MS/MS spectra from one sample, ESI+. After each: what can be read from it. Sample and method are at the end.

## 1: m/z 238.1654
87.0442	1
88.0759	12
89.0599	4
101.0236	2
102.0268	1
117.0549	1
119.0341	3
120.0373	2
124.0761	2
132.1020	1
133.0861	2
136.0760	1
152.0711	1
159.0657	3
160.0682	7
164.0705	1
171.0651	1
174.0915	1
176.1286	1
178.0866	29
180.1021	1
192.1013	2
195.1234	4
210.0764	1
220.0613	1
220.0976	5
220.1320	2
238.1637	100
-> By mass alone: 89.0599 C4H9O2+, 88.0759 C4H10NO+. No confident formula. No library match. tR 72 s.

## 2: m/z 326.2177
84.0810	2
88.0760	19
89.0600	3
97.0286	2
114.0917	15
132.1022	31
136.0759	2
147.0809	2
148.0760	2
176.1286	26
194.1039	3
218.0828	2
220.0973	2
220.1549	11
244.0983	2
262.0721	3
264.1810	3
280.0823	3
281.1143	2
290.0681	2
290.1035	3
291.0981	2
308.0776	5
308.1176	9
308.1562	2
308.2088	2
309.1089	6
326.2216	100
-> By mass alone: 132.1022 C6H14NO2+, 114.0917 C6H12NO+, 88.0760 C4H10NO+. Ranked ion formulas (unconfirmed): C14H32NO7+ (score 0.86, explains 61%). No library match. tR 97 s.

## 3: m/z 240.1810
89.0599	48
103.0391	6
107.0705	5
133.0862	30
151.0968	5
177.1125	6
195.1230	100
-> Mass differences fit C2H7N to 195.1230. [M+NH4]+ of C10H22O5, probably 3,6,9,12-Tetraoxatetradecan-1-ol, CCOCCOCCOCCOCCO. Class: Organooxygen compounds. tR 94 s.
Chance of each structure for C10H22O5 [M+NH4]+: 3,6,9,12-Tetraoxatetradecan-1-ol, CCOCCOCCOCCOCCO (73%); something else (27%)

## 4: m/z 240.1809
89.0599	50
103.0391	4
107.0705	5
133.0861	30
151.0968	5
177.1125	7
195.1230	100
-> Mass differences fit C2H7N to 195.1230. [M+NH4]+ of C10H22O5, probably 3,6,9,12-Tetraoxatetradecan-1-ol, CCOCCOCCOCCOCCO. Class: Organooxygen compounds. tR 88 s.
Chance of each structure for C10H22O5 [M+NH4]+: 3,6,9,12-Tetraoxatetradecan-1-ol, CCOCCOCCOCCOCCO (73%); something else (27%)

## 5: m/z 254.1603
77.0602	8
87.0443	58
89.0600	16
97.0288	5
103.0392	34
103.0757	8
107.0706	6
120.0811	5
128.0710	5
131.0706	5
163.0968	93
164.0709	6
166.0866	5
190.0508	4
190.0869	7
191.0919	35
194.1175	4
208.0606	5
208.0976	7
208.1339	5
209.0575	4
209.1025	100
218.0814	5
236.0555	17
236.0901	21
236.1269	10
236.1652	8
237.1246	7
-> Mass differences fit C2H7N to 209.1025, C3H9NO2 to 163.0968. C10H24NO6+; most likely C10H20O6 as [M+NH4]+. No structure assigned. tR 95 s.

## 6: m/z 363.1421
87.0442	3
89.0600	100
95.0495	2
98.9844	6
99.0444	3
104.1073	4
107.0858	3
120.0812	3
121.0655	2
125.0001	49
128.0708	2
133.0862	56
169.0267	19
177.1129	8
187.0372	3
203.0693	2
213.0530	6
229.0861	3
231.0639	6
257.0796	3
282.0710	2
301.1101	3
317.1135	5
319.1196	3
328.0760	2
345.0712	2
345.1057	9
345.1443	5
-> Tentatively hexaethylene glycol monophosphate, O=P(O)(O)OCCOCCOCCOCCOCCOCCO (C12H27O10P, [M+H]+). Class: Organic phosphoric acids and derivatives. tR 94 s.
Chance of each structure for C12H27O10P [M+H]+: hexaethylene glycol monophosphate, O=P(O)(O)OCCOCCOCCOCCOCCOCCO (64%); bis[2-[2-(2-hydroxyethoxy)ethoxy]ethyl] hydrogen phosphate, O=P(O)(OCCOCCOCCO)OCCOCCOCCO (11%); something else (25%)

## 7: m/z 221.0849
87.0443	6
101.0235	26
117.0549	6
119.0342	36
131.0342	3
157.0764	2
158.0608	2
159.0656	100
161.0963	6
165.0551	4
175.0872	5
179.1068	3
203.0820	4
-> Best ion formula, uncertain: C9H17O4S+. tR 68 s.
Chance of each structure for C9H17O4S [M]+: COC(=O)CC(=O)OCCC[S+](C)C (in silico) (10%); C[S+](C)CCCOC(=O)CCC(=O)O (in silico) (3%); something else (87%)

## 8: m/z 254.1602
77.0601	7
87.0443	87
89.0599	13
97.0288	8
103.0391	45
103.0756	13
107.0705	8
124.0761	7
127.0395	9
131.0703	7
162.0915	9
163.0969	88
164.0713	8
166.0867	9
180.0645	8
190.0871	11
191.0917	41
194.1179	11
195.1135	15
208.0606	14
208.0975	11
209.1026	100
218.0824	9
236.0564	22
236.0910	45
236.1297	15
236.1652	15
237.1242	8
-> Mass differences fit C2H7N to 209.1026, C3H9NO2 to 163.0969. C10H24NO6+; most likely C10H20O6 as [M+NH4]+. No structure assigned. tR 83 s.

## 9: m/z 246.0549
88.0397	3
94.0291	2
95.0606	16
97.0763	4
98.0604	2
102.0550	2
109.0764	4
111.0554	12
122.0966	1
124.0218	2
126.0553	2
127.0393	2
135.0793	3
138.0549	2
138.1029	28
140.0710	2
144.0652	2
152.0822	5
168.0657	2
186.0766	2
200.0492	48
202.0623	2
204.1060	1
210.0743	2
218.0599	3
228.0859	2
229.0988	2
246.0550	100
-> Mass differences fit CH2O2 to 200.0492. Best ion formula, uncertain: C8H12N3O4S+. This scan alone may not settle the call. tR 78 s.

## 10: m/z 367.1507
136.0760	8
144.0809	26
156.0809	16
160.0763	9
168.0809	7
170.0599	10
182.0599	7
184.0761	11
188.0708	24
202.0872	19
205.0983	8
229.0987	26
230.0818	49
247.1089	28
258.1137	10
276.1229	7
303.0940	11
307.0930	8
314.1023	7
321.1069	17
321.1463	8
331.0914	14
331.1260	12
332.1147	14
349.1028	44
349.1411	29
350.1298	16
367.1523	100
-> Mass differences fit H2O to 349.1411, H2O + NH3 to 332.1147, CH2O2 to 321.1463, C6H10O5 to 205.0983. Tentatively Tryptophan 2-C-mannoside, NC(Cc1c(C2OC(CO)C(O)C(O)C2O)[nH]c2ccccc12)C(=O)O (C17H22N2O7, [M+H]+). tR 94 s.
Chance of each structure for C17H22N2O7 [M+H]+: Tryptophan 2-C-mannoside, NC(Cc1c(C2OC(CO)C(O)C(O)C2O)[nH]c2ccccc12)C(=O)O (58%); O=C(O)C1Cc2c([nH]c3ccccc23)C(C(O)C(O)C(O)C(O)CO)N1 (10%); 1-beta-D-Glucopyranosyl-L-tryptophan, NC(Cc1cn(C2OC(CO)C(O)C(O)C2O)c2ccccc12)C(=O)O (6%); something else (26%)

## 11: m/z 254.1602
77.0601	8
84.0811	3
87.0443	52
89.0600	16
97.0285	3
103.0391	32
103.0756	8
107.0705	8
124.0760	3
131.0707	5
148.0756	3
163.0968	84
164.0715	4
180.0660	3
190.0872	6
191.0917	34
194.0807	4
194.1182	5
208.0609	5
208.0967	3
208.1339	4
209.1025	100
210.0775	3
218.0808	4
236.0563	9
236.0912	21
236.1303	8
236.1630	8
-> Mass differences fit C2H7N to 209.1025, C3H9NO2 to 163.0968. C10H24NO6+; most likely C10H20O6 as [M+NH4]+. No structure assigned. tR 88 s.

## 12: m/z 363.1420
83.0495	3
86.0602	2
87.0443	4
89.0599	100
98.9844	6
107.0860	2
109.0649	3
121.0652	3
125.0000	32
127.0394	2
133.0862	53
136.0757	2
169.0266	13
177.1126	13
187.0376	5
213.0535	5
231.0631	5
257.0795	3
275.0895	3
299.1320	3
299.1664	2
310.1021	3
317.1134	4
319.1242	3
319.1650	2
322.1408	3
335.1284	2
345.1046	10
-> Tentatively hexaethylene glycol monophosphate, O=P(O)(O)OCCOCCOCCOCCOCCOCCO (C12H27O10P, [M+H]+). Class: Organic phosphoric acids and derivatives. tR 88 s.
Chance of each structure for C12H27O10P [M+H]+: hexaethylene glycol monophosphate, O=P(O)(O)OCCOCCOCCOCCOCCOCCO (63%); bis[2-[2-(2-hydroxyethoxy)ethoxy]ethyl] hydrogen phosphate, O=P(O)(OCCOCCOCCO)OCCOCCOCCO (11%); something else (26%)

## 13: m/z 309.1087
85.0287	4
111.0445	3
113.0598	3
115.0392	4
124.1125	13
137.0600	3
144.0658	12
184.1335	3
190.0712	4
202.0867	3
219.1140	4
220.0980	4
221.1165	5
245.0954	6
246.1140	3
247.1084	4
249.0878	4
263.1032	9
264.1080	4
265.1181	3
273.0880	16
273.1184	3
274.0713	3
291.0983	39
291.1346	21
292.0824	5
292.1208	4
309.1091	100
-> Mass differences fit NH3 to 292.0824, H2O to 291.0983, 2 H2O to 273.0880, CH2O2 to 263.1032. C14H17N2O6+; most likely C14H16N2O6 as [M+H]+. No structure assigned. tR 73 s.

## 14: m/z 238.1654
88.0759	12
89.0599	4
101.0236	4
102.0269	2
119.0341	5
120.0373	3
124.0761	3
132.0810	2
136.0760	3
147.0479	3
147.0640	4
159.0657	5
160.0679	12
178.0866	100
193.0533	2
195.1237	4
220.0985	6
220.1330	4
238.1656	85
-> The ion is C10H24NO5+. This scan alone may not settle the call. tR 66 s.

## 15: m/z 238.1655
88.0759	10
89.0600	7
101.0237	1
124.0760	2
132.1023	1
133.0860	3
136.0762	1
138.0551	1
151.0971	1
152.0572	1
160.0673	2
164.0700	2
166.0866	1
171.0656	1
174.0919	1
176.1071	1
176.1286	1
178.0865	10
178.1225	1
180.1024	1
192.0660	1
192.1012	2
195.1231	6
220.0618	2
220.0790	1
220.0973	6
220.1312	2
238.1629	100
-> By mass alone: 132.1023 C6H14NO2+, 89.0600 C4H9O2+, 88.0759 C4H10NO+. No confident formula. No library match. tR 78 s.

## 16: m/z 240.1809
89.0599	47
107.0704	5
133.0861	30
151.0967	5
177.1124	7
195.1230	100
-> Mass differences fit C2H7N to 195.1230. [M+NH4]+ of C10H22O5, probably 3,6,9,12-Tetraoxatetradecan-1-ol, CCOCCOCCOCCOCCO. Class: Organooxygen compounds. tR 82 s.
Chance of each structure for C10H22O5 [M+NH4]+: 3,6,9,12-Tetraoxatetradecan-1-ol, CCOCCOCCOCCOCCO (73%); something else (27%)

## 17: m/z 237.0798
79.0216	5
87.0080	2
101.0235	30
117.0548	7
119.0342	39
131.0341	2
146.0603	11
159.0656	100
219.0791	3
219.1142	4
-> By mass alone: 159.0656 C7H11O4+, 119.0342 C4H7O4+, 101.0235 C4H5O3+. Ranked ion formulas (unconfirmed): C9H17O5S+ (score 0.50, explains 77%). The first would be C9H16O5S as [M+H]+. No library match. tR 68 s.

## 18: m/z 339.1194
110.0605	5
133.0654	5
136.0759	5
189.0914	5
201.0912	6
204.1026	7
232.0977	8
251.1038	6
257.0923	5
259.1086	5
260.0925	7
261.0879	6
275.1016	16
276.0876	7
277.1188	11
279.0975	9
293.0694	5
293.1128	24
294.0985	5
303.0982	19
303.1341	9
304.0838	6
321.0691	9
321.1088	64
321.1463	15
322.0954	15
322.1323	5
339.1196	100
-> Mass differences fit H2O to 321.1088, 2 H2O to 303.0982, CH2O2 to 293.1128, C2H4O2 to 279.0975. C15H19N2O7+; most likely C15H18N2O7 as [M+H]+. No structure assigned. tR 79 s.

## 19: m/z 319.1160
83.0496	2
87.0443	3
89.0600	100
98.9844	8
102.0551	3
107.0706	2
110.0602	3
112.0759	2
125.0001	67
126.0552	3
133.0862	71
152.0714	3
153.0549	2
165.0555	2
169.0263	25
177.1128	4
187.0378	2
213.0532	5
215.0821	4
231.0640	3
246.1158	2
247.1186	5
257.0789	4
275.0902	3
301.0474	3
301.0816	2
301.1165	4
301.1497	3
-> By mass alone: 89.0600 C4H9O2+. Ranked ion formulas (unconfirmed): C10H24O9P+ (score 0.17, explains 71%). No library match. tR 67 s.

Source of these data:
Source given for the study: environmental samples
MS platform: Q Exactive
Preparation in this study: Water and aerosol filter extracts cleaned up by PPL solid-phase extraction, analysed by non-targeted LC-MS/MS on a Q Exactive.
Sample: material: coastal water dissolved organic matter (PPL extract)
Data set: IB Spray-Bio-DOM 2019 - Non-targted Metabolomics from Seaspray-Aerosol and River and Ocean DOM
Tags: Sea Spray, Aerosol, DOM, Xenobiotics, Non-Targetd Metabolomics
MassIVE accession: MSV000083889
